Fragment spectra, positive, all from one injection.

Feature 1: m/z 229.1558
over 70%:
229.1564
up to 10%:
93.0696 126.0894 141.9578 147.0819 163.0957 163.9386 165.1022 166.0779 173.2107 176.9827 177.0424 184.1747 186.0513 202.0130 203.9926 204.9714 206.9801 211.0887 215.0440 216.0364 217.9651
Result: Ion formula probably C11H21N2O3+. A better scan would help confirm this. RT 1.0 min.

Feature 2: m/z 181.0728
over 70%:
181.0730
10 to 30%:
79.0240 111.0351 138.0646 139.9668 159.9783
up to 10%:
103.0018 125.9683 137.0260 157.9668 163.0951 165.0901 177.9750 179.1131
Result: Composition C7H9N4O2+; not identified further. A better scan would help confirm this. RT 1.0 min.

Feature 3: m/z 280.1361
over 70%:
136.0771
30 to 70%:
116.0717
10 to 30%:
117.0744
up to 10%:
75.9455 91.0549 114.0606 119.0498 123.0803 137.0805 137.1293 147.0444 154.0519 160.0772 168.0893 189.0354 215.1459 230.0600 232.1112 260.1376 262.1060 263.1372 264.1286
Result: Ion formula probably C18H18NO2+. A better scan would help confirm this. RT 1.2 min.
Assigned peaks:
- 91.0549: C7H7+
- 116.0717: C5H10NO2+
- 119.0498: C8H7O+
- 136.0771: C8H10NO+

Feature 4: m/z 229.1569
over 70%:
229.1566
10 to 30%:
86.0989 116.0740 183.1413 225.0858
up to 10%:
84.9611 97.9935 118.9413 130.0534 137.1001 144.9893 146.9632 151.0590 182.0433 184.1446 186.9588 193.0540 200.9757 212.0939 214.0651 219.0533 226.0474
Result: Composition C11H21N2O3+; not identified further. A better scan would help confirm this. RT 1.3 min.

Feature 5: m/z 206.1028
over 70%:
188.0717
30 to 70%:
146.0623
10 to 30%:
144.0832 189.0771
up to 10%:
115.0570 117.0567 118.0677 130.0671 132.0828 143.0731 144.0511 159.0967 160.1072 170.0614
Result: Small ions: 132.0828 C9H10N+. RT 1.4 min.

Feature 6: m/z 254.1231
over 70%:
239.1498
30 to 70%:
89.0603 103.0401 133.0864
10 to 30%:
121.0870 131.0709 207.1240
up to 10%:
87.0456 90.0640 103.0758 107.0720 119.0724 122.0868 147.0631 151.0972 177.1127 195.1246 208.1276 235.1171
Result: Ion formula probably C9H20NO7+. RT 1.8 min.
Assigned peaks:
- 87.0456: C4H7O2+
- 89.0603: C4H9O2+
- 103.0401: C4H7O3+
- 121.0870: C5H13O3+
- 131.0709: C6H11O3+
- 151.0972: C6H15O4+
- 177.1127: C8H17O4+ (loss of CH3NO3)
- 195.1246: C8H19O5+ (loss of CHNO2)

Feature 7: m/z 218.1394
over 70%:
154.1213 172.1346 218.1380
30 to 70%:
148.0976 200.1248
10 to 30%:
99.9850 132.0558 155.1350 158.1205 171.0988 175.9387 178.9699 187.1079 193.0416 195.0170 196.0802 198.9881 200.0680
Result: Composition C10H20NO4+; not identified further. RT 1.8 min.

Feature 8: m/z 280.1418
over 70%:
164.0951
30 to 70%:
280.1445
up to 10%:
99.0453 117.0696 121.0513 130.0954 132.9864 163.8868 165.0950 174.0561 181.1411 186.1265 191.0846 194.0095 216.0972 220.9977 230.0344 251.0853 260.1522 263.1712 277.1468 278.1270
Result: Ion formula probably C12H18N5O3+. Class: Purine nucleosides. RT 1.9 min.
Assigned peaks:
- 99.0453: C5H7O2+
- 117.0696: C9H9+
- 121.0513: C5H5N4+
- 164.0951: C7H10N5+
- 280.1445: precursor
Chance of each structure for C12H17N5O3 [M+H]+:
- CN(C)c1ncnc2c1ncn2C1CC(O)C(CO)O1, p=38%
- N6-Ethyl-deoxyadenosine, CCNc1ncnc2c1ncn2C1CC(O)C(CO)O1, p=3%
- none of these, p=59%

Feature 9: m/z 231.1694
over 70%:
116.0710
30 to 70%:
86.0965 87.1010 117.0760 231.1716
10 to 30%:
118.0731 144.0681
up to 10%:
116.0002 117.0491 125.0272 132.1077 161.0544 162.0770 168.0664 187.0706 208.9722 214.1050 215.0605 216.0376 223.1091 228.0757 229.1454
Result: Ion C11H23N2O3+, likely [M+H]+ of C11H22N2O3; structure open. Class: Carboxylic acids and derivatives. A better scan would help confirm this. RT 1.9 min.
Assigned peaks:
- 86.0965: C5H12N+
- 116.0710: C5H10NO2+
- 231.1716: precursor

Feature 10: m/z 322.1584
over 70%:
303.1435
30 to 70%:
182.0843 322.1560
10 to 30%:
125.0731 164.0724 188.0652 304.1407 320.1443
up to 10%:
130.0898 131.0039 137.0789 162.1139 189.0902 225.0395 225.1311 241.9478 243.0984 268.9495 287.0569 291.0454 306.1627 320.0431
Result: Ion formula probably C19H20N3O2+. A better scan would help confirm this. RT 1.9 min.

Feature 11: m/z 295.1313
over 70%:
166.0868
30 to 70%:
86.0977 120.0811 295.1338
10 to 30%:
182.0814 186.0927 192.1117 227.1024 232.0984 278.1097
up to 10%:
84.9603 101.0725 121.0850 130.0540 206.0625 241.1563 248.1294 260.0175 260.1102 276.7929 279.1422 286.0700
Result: Formula candidates: C14H19N2O5+ (69% of fragment height). Top candidate: [M+H]+ of C14H18N2O5. Under C14H19N2O5+: fragments: 232.0984 C13H14NO3+, 227.1024 C10H15N2O4+, 206.0625 C14H8NO+, 186.0927 C12H12NO+, 182.0814 C9H12NO3+, 166.0868 C9H12NO2+, 120.0811 C8H10N+, 101.0725 C4H9N2O+, 86.0977 C5H12N+. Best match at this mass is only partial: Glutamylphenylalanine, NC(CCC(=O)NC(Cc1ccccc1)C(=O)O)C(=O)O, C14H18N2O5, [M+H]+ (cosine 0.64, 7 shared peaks). RT 2.0 min.

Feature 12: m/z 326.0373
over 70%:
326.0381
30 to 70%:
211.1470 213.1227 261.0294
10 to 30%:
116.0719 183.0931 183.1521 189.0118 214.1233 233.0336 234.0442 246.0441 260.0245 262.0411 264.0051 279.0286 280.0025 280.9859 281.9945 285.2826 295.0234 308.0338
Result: Ion formula probably C11H12N5O3S2+. A better scan would help confirm this. RT 2.0 min.

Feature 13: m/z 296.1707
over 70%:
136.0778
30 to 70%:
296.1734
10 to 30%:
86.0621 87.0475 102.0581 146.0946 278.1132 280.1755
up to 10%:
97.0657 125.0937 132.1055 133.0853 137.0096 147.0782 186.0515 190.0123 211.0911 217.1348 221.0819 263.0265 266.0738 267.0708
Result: Formula candidates: C12H26NO7+ (33% of fragment height). Top candidate: [M+H]+ of C12H25NO7. Under C12H26NO7+: assigned ions: 137.0096 C3H5O6+, 136.0778 C8H10NO+, 97.0657 C6H9O+. RT 2.1 min.

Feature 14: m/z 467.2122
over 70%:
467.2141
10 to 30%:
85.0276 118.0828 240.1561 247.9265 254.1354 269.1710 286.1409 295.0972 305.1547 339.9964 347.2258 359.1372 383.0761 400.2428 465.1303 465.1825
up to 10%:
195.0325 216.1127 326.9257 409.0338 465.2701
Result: Composition C18H36NaO12+; not identified further. This ion alone may not settle the call. RT 2.1 min.

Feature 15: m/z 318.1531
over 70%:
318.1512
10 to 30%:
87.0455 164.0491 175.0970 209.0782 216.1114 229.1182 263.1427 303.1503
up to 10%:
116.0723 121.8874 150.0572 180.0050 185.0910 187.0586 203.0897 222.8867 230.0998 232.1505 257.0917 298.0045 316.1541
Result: Small ions: 116.0723 C5H10NO2+, 87.0455 C4H7O2+. RT 2.1 min.

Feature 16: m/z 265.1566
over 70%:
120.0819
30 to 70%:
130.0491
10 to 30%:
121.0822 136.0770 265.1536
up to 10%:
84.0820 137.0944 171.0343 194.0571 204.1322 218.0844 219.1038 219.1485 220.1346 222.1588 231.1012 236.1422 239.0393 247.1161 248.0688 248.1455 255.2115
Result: Tentatively Phenylalanylvaline, CC(C)C(NC(=O)C(N)Cc1ccccc1)C(=O)O or a related isomer (C14H20N2O3, [M+H]+). RT 2.1 min.
Assigned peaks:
- 84.0820: C5H10N+
- 120.0819: C8H10N+
- 136.0770: C8H10NO+
- 219.1038: C13H15O3+ (loss of CH6N2)
- 220.1346: C13H18NO2+ (loss of CH3NO)
- 265.1536: precursor
Chance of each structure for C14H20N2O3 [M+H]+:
- Phenylalanylvaline, CC(C)C(NC(=O)C(N)Cc1ccccc1)C(=O)O, p=19%
- none of these, p=81%

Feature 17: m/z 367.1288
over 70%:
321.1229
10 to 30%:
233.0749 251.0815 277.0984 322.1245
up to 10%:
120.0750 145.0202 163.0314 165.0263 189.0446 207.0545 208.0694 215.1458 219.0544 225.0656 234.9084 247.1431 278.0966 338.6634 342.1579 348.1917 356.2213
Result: Ion C20H19N2O5+, likely [M+H]+ of C20H18N2O5; structure open. A better scan would help confirm this. RT 2.1 min.
Assigned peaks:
- 251.0815: C15H11N2O2+
- 277.0984: C17H13N2O2+ (loss of C3H6O3)
- 321.1229: C19H17N2O3+ (loss of CH2O2)

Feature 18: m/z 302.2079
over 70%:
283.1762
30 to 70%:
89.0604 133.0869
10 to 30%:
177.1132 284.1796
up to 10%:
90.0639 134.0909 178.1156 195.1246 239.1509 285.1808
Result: Likely magnesium adduct ion: MgC16H31O2Na+. RT 2.1 min.

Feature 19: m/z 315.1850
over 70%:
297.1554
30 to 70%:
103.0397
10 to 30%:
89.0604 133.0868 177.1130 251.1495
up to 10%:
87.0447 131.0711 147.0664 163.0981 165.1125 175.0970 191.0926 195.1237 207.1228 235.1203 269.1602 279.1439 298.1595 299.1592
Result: Likely magnesium adduct ion: MgC15H31O3S+. RT 2.2 min.

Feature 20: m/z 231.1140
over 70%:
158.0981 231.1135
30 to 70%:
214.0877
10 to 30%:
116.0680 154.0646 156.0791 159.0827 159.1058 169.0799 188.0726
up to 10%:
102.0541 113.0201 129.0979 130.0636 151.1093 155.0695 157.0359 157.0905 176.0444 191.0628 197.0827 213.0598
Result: Ion C13H15N2O2+, likely [M+H]+ of C13H14N2O2; structure open. RT 2.2 min.
Assigned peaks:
- 158.0981: C11H12N+ (loss of C2H3NO2)
- 159.0827: C11H11O+ (loss of C2H4N2O)
- 188.0726: C11H10NO2+ (loss of C2H5N)
- 214.0877: C13H12NO2+ (loss of NH3)
- 231.1135: precursor
Chance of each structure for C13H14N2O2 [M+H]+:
- Tetrahydroharman-3-carboxylic acid, CC1NC(C(=O)O)Cc2c1[nH]c1ccccc21, p=10%
- CC1Cc2c([nH]c3ccccc23)C(C(=O)O)N1, p=4%
- none of these, p=86%

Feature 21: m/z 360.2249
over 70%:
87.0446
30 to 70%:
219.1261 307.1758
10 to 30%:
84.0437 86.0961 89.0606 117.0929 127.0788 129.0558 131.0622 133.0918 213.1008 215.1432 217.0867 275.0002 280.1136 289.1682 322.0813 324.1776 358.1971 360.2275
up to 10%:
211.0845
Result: Small ions: 117.0929 C6H13O2+, 89.0606 C4H9O2+, 87.0446 C4H7O2+, 86.0961 C5H12N+. Commonly read as 89.0606 (polyethylene glycol unit), 86.0961 (leucine or isoleucine immonium), though other structures fit. RT 2.2 min.

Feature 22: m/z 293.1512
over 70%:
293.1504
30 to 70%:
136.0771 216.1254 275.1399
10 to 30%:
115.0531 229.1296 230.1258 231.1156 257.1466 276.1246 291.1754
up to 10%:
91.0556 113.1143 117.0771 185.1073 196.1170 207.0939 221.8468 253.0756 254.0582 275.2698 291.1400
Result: Ion formula probably C15H21N2O4+. RT 2.3 min.
Assigned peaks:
- 91.0556: C7H7+
- 136.0771: C8H10NO+
- 185.1073: C12H13N2+
- 207.0939: C14H11N2+ (loss of CH10O4)
- 216.1254: C10H18NO4+ (loss of C5H3N)
- 231.1156: C13H15N2O2+ (loss of C2H6O2)
- 275.1399: C15H19N2O3+ (loss of H2O)
- 276.1246: C15H18NO4+ (loss of NH3)
- 293.1504: precursor

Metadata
Source: Homo sapiens
Instrument: maXis
Study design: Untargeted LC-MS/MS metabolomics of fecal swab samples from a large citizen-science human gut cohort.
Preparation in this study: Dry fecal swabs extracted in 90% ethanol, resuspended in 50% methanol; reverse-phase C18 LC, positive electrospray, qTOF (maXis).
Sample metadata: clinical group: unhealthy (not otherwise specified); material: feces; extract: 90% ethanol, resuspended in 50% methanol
Dataset: AmericanGut3K dataset
